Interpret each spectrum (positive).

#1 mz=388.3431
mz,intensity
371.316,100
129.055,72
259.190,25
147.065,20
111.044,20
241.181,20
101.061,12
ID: [M+NH4]+ of C22H42O4, probably Di(2-ethylhexyl) adipate, CCCCC(CC)COC(=O)CCCCC(=O)OCC(CC)CCCC. Confidence 0.85. tR 255 s.
Possible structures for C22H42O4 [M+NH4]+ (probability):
Di(2-ethylhexyl) adipate, CCCCC(CC)COC(=O)CCCCC(=O)OCC(CC)CCCC (85%)
Dioctyl adipate, CCCCCCCCOC(=O)CCCCC(=O)OCCCCCCCC (7%)
none of these (8%)
Peak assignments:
m/z 101.061 C5H9O2+
m/z 111.044 C6H7O2+
m/z 129.055 C6H9O3+
m/z 147.065 C6H11O4+
m/z 259.190 C14H27O4+ (*OC(=O)CCCCC(=O)OCC(CC)CCCC)
m/z 371.316 C22H43O4+ (NH3 lost)

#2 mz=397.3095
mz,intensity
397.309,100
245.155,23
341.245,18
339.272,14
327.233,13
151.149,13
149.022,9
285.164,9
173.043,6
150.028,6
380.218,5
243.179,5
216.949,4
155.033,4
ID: Best ion formula, uncertain: C27H41O2+. tR 255 s.

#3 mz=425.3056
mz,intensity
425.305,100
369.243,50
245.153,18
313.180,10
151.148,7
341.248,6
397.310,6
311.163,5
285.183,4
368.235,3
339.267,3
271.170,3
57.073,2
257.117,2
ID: Best ion formula, uncertain: C28H41O3+. Confidence 0.87. tR 255 s.
Peak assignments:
m/z 151.148 C11H19+
m/z 245.153 C16H21O2+
m/z 257.117 C16H17O3+
m/z 271.170 C18H23O2+
m/z 285.183 C19H25O2+
m/z 311.163 C20H23O3+
m/z 313.180 C20H25O3+
m/z 339.267 C24H35O+ (C4H6O2 lost)
m/z 341.248 C23H33O2+ (C5H8O lost)
m/z 369.243 C24H33O3+ (C4H8 lost)
m/z 397.310 C27H41O2+ (CO lost)
m/z 425.305 precursor

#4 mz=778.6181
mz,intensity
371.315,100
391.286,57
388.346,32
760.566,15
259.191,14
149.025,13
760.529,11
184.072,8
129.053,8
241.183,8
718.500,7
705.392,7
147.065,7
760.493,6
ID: Best ion formula, uncertain: C46H84NO8+. This ion alone may not settle the call. Confidence 0.73. tR 256 s.
Peak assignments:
m/z 147.065 C6H11O4+
m/z 259.191 C14H27O4+
m/z 371.315 C22H43O4+
m/z 391.286 C24H39O4+

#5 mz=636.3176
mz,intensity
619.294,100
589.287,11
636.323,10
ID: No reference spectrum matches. Tentative formulas, best first: C33H50NO9S+ 0.10. Mass differences fit NH3 to 619.294. tR 260 s.

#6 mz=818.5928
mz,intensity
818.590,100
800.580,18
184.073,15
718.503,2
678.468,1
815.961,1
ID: C44H85NO10P+; most likely C44H84NO10P as [M+H]+. No structure assigned. Confidence 0.80. tR 264 s.
Peak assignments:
m/z 184.073 C5H15NO4P+
m/z 678.468 C35H69NO9P+
m/z 718.503 C38H73NO9P+
m/z 800.580 C44H83NO9P+ (H2O lost)
m/z 818.590 precursor

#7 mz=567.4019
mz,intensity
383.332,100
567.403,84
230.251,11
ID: Best ion formula, uncertain: C34H56NaO5+. This ion alone may not settle the call. Confidence 0.65. tR 268 s.
Peak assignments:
m/z 383.332 C27H43O+
m/z 567.403 precursor

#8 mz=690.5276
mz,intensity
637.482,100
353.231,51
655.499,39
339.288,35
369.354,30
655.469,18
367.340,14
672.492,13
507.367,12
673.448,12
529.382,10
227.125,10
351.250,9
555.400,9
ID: Best ion formula, uncertain: C41H72NO7+. Confidence 0.52. tR 269 s.
Peak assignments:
m/z 339.288 C21H39O3+
m/z 353.231 C20H33O5+
m/z 369.354 C27H45+
m/z 507.367 C30H51O6+
m/z 637.482 C41H65O5+ (2 H2O + NH3 lost)
m/z 672.492 C41H68O7+•

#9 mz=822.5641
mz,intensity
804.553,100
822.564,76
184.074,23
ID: Probably PC 38:6;O, C46H80NO9P, as [M+H]+. Confidence 0.83. tR 270 s.
Peak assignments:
m/z 184.074 C5H15NO4P+
m/z 804.553 C46H79NO8P+ (H2O lost)
m/z 822.564 precursor

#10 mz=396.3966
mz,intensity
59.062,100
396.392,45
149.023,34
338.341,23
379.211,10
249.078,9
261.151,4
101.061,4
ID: Best ion formula, uncertain: C24H50N3O+. This ion alone may not settle the call. Some main peaks are unassigned, so the spectrum may be mixed. tR 273 s.

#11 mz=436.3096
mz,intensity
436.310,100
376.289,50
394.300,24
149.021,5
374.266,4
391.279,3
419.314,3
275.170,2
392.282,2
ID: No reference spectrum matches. Formula: undetermined. Mass differences fit C2H2O to 394.300, C2H4O2 to 376.289. tR 273 s.

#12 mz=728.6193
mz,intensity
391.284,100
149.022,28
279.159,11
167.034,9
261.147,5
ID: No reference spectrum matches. Tentative formulas, best first: C46H82NO5+ 0.72. If right, neutral C46H78O5, [M+NH4]+. If C46H82NO5+: assigned ions: 391.284 C24H39O4+, 279.159 C16H23O4+, 167.034 C8H7O4+, 149.022 C8H5O3+. tR 274 s.

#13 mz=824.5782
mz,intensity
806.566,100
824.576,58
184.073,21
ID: A weak lead: PC O-38:6;O2, C46H82NO9P, [M+H]+. Confidence 0.64. tR 275 s.
Peak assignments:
m/z 184.073 C5H15NO4P+
m/z 806.566 C46H81NO8P+ (H2O lost)
m/z 824.576 precursor

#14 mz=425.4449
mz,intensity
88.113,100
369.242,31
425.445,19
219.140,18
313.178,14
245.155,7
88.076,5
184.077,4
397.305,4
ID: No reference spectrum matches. Formula: undetermined. Small ions: 88.113 C5H14N+, 88.076 C4H10NO+. tR 275 s.

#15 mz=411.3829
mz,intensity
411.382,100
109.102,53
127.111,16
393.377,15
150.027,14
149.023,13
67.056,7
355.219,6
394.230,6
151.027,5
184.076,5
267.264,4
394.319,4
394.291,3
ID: Best ion formula, uncertain: C26H51O3+. This scan alone may not settle the call. Confidence 0.74. tR 279 s.
Possible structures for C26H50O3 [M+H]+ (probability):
6-(oxiran-2-yl)hexyl octadecanoate, CCCCCCCCCCCCCCCCCC(=O)OCCCCCCC1CO1 (7%)
5-(6-oxotridecan-5-yloxy)tridecan-6-one, CCCCCCCC(=O)C(CCCC)OC(CCCC)C(=O)CCCCCCC (3%)
none of these (90%)
Peak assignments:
m/z 109.102 C8H13+
m/z 127.111 C8H15O+
m/z 411.382 precursor

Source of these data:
Organism: Rattus norvegicus
Study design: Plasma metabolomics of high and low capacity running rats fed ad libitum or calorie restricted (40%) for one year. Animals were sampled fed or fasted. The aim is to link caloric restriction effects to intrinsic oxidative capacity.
Run details: treatment: ad libitum feeding; time: 52 weeks of diet; method: reversed phase LC-QTOF; genotype: low capacity runner; feeding state: Fast; material: plasma
Title: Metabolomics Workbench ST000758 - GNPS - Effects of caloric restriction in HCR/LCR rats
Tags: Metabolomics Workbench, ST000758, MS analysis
